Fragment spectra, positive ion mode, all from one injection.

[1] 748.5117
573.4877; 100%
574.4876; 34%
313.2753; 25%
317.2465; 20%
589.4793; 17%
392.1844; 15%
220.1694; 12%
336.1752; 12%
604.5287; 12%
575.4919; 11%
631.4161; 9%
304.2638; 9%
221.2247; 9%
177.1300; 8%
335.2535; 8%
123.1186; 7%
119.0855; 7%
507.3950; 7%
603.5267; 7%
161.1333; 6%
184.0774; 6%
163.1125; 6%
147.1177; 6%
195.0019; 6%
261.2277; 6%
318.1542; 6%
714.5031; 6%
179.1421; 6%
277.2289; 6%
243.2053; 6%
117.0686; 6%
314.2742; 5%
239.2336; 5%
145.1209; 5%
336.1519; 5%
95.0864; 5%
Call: C39H75NO10P+; most likely C39H74NO10P as [M+H]+. No structure assigned. (p = 0.73). Elutes at 491 s.
Fragment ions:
95.0864 = C7H11+
119.0855 = C9H11+
147.1177 = C11H15+
161.1333 = C12H17+
163.1125 = C11H15O+
179.1421 = C12H19O+
220.1694 = C14H22NO+
304.2638 = C20H34NO+
313.2753 = C19H37O3+
317.2465 = C21H33O2+
318.1542 = C14H24NO7+
507.3950 = C31H56O3P+
573.4877 = C37H65O4+
604.5287 = C38H70NO4+
631.4161 = C37H60O6P+

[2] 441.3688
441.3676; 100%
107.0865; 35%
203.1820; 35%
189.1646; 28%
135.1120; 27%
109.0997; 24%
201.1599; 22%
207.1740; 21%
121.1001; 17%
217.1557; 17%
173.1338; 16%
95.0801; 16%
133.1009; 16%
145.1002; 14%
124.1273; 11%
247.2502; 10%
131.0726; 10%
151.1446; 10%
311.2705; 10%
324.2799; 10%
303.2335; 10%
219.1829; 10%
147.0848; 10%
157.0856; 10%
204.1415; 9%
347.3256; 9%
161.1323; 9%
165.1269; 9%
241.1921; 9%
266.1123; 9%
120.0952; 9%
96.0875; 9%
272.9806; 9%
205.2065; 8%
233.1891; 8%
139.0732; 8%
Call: Fragments with one fitting formula: 173.1338 C13H17+, 161.1323 C12H17+, 135.1120 C5H15N2O2+, 133.1009 C10H13+, 107.0865 C8H11+. No formula scored well. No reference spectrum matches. Elutes at 487 s.

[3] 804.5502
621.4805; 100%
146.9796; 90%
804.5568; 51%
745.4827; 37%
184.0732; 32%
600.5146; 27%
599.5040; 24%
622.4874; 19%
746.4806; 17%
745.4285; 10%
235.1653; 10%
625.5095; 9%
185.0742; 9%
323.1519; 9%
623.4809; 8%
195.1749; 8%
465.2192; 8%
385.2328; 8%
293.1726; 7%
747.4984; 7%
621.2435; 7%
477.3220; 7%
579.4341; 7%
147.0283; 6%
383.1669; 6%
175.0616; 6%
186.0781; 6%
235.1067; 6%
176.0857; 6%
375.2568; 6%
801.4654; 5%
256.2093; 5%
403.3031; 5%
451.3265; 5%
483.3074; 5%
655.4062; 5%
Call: Probably PC 38:7, C46H78NO8P, as [M+H]+. (p = 0.75). Elutes at 478 s.
Fragment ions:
147.0283 = C5H7O5+
175.0616 = C7H11O5+
184.0732 = C5H15NO4P+
195.1749 = C13H23O+
385.2328 = C17H38O7P+
599.5040 = C39H67O4+
745.4827 = C43H70O8P+
746.4806 = C42H69NO8P+
747.4984 = C43H72O8P+
804.5568 = C46H79NO8P+ precursor

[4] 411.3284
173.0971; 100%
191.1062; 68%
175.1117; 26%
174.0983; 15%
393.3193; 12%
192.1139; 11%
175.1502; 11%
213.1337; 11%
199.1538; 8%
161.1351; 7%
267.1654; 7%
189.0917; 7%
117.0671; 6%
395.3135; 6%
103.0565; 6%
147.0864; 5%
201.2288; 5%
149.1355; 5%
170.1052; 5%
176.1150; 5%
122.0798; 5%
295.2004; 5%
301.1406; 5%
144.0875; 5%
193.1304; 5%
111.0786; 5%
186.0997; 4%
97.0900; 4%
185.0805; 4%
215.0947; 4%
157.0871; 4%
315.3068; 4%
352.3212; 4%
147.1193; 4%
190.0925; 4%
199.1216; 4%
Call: Best ion formula, uncertain: C28H43O2+. (p = 0.82). Elutes at 468 s.
Fragment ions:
173.0971 = C12H13O+
175.1117 = C12H15O+
189.0917 = C12H13O2+
191.1062 = C12H15O2+
192.1139 = C12H16O2+•
315.3068 = C23H39+
Structure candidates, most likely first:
Ergosterol peroxide, CC(C)C(C)C=CC(C)C1CCC2C1(C)CCC1C23C=CC2(CC(O)CCC12C)OO3 as [M+H-H2O]+: 30%
cyathisterone, CC(C)C(C)C=CC(C)C1CCC2C3=CC(=O)C4CC(=O)CCC4(C)C3CCC21C as [M+H]+: 3%
other: 67%

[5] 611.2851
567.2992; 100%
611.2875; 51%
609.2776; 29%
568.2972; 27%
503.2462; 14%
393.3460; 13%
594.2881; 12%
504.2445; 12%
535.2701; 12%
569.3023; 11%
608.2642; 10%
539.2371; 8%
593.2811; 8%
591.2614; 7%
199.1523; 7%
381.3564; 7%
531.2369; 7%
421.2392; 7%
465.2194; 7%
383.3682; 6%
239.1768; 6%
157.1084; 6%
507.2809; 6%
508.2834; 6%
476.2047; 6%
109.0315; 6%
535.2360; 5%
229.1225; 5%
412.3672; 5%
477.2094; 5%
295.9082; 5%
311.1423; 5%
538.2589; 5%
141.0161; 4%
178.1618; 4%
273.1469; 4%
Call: Best ion formula, uncertain: C35H39N4O6+. (p = 0.81). Elutes at 455 s.
Fragment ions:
157.1084 = C6H13N4O+
229.1225 = C15H17O2+
239.1768 = C13H23N2O2+
311.1423 = C23H19O+
465.2194 = C30H29N2O3+
476.2047 = C28H30NO6+
504.2445 = C33H32N2O3+•
535.2360 = C32H31N4O4+
535.2701 = C33H35N4O3+
538.2589 = C34H36NO5+
567.2992 = C34H39N4O4+
593.2811 = C35H37N4O5+
594.2881 = C35H38N4O5+•
611.2875 = C35H39N4O6+ precursor

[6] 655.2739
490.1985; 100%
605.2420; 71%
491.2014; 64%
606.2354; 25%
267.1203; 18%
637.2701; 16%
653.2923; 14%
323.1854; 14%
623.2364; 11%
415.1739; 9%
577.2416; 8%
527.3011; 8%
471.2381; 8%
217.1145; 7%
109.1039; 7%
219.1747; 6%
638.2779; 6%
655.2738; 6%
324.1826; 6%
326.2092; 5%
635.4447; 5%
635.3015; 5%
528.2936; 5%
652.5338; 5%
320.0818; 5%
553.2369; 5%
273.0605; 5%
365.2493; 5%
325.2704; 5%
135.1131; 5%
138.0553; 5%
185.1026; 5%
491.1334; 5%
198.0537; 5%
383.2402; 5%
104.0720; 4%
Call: Best ion formula, uncertain: C36H39N4O8+. (p = 0.67). Elutes at 451 s.
Fragment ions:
135.1131 = C5H15N2O2+
138.0553 = C7H8NO2+
185.1026 = C7H13N4O2+
219.1747 = C15H23O+
267.1203 = C9H19N2O7+
324.1826 = C17H26NO5+
365.2493 = C25H33O2+
491.2014 = C34H25N3O+•
553.2369 = C33H33N2O6+
605.2420 = C35H33N4O6+
637.2701 = C36H37N4O7+
655.2738 = C36H39N4O8+ precursor

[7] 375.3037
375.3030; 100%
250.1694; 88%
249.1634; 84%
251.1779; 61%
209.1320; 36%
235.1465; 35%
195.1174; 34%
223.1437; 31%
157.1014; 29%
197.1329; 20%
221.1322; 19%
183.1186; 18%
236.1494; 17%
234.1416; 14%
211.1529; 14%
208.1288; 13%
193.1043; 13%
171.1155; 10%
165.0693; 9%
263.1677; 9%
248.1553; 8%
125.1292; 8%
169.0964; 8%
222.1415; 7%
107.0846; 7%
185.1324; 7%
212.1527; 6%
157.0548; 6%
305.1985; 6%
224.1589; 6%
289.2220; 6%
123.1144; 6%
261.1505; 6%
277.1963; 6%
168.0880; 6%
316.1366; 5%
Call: Best ion formula, uncertain: C28H39+. A better scan would help confirm this. (p = 0.75). Elutes at 480 s.
Fragment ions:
107.0846 = C8H11+
157.1014 = C12H13+
165.0693 = C13H9+
185.1324 = C14H17+
195.1174 = C15H15+
197.1329 = C15H17+
209.1320 = C16H17+
221.1322 = C17H17+
234.1416 = C18H18+•
235.1465 = C18H19+
249.1634 = C19H21+
251.1779 = C19H23+
277.1963 = C21H25+
375.3030 = C28H39+ precursor

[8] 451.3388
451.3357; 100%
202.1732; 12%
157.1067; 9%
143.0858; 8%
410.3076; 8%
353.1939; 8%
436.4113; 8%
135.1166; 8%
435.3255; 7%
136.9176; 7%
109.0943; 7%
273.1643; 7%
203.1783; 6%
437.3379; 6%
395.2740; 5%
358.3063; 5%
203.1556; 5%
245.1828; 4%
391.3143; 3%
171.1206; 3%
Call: Fragments with one fitting formula: 143.0858 C11H11+, 135.1166 C10H15+. No formula scored well. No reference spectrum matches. Elutes at 471 s.

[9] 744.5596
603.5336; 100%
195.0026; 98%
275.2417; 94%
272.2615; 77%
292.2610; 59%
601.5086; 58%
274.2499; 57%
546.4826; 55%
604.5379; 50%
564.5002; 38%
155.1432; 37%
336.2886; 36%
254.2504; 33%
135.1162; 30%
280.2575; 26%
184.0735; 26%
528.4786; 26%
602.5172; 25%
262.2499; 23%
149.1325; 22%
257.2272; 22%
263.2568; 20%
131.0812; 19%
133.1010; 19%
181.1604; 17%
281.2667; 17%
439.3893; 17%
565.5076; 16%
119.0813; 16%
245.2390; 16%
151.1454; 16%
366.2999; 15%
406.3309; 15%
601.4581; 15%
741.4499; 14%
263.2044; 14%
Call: Best ion formula, uncertain: C41H78NO10+. Likely class: Sphingolipids. (p = 0.84). Elutes at 474 s.
Fragment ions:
133.1010 = C10H13+
135.1162 = C10H15+
149.1325 = C11H17+
155.1432 = C10H19O+
184.0735 = C9H12O4+•
257.2272 = C19H29+
336.2886 = C21H38NO2+
366.2999 = C22H40NO3+
406.3309 = C25H44NO3+
564.5002 = C35H66NO4+
602.5172 = C38H68NO4+
603.5336 = C39H71O4+

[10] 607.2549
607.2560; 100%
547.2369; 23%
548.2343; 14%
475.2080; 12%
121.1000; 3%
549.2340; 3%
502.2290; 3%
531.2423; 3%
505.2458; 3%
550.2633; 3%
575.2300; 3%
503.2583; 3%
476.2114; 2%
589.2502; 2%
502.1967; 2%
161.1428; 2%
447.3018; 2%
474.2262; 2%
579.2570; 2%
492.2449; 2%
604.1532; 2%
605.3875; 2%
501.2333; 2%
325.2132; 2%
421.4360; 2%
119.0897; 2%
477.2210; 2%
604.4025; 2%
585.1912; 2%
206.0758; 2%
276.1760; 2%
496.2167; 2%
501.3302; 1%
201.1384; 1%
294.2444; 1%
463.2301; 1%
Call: Best ion formula, uncertain: C35H35N4O6+. (p = 0.68). Elutes at 462 s.
Fragment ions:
121.1000 = C9H13+
201.1384 = C13H17N2+
206.0758 = C6H12N3O5+
276.1760 = C20H22N+
463.2301 = C32H31O3+
474.2262 = C29H32NO5+
502.1967 = C28H28N3O6+
502.2290 = C33H30N2O3+•
531.2423 = C33H31N4O3+
547.2369 = C33H31N4O4+
548.2343 = C34H32N2O5+•
575.2300 = C34H31N4O5+
579.2570 = C34H35N4O5+
607.2560 = C35H35N4O6+ precursor

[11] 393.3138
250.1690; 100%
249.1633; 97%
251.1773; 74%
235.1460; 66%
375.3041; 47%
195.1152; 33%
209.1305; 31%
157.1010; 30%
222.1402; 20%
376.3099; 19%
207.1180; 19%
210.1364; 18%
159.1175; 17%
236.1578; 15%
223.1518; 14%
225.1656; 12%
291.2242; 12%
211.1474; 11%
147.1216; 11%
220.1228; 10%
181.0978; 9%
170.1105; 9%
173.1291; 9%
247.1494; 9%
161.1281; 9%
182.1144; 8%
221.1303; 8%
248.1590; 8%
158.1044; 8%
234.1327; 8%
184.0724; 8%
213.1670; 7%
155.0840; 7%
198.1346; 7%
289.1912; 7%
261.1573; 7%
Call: Best ion formula, uncertain: C28H41O+. Elutes at 480 s.

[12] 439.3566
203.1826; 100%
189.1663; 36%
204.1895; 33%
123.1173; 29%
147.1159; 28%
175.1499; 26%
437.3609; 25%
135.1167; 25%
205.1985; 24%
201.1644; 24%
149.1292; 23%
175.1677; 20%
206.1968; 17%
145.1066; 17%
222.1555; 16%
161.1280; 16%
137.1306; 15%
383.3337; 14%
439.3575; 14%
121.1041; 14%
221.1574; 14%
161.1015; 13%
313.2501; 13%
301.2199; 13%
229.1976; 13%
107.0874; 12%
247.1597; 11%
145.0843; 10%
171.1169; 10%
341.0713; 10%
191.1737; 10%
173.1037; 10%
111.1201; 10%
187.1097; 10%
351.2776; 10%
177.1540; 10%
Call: The ion is C30H47O2+. Much of the strong signal is not assigned to this ion. Elutes at 477 s.

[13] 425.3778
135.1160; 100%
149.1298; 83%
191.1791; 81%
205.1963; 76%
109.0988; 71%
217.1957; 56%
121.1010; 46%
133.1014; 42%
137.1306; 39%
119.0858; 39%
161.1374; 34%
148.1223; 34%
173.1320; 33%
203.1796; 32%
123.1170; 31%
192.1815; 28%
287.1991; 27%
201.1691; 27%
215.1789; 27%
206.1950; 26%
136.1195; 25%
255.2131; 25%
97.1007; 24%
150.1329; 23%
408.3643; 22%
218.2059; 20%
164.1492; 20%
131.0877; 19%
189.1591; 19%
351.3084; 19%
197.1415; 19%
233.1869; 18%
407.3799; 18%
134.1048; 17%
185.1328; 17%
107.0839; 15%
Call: The ion is C30H49O+. Elutes at 458 s.

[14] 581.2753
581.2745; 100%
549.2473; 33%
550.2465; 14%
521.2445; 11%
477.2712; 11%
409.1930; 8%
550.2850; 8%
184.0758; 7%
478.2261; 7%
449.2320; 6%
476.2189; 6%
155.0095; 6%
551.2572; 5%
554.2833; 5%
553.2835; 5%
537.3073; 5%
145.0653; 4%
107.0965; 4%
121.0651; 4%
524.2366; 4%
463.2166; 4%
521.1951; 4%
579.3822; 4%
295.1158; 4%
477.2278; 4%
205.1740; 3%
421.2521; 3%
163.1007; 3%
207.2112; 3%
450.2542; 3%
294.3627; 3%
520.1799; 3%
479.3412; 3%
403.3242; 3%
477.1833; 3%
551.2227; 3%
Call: Losses from the precursor: CO to 553.2835, CH4O to 549.2473, C5H8O4 to 449.2320. No formula scored well. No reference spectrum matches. Elutes at 468 s.

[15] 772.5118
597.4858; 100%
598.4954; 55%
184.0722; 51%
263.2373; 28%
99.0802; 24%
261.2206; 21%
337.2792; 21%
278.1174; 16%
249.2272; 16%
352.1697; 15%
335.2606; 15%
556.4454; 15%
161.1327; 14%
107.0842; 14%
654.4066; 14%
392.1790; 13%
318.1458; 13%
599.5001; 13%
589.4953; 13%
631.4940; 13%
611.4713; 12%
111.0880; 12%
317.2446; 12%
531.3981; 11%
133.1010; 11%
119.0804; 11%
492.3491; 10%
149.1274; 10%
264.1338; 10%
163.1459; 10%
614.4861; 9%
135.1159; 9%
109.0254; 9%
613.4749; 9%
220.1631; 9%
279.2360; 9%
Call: Best ion formula, uncertain: C41H75NO10P+. Likely class: Glycerophospholipids. (p = 0.60). Elutes at 473 s.
Fragment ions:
99.0802 = C6H11O+
133.1010 = C10H13+
135.1159 = C10H15+
161.1327 = C12H17+
184.0722 = C5H15NO4P+
261.2206 = C18H29O+
263.2373 = C18H31O+
318.1458 = C14H25NO5P+
337.2792 = C24H35N+•
492.3491 = C25H51NO6P+
531.3981 = C33H56O3P+
556.4454 = C32H63NO4P+
589.4953 = C34H70O5P+
598.4954 = C35H69NO4P+
613.4749 = C39H66O3P+
631.4940 = C39H67O6+
654.4066 = C39H59O6P+•

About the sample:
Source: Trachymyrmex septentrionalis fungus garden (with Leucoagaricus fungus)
Acquired on: maXis
Method: UPLC C18 reversed phase, maXis Q-TOF, ESI positive
Extract: dichloromethane-methanol 2:1
Health: healthy
Setting: North Carolina (colony collection site)
Latitude and longitude as deposited: 34.41 N, 78.98 W
Material: fungus garden
Dataset: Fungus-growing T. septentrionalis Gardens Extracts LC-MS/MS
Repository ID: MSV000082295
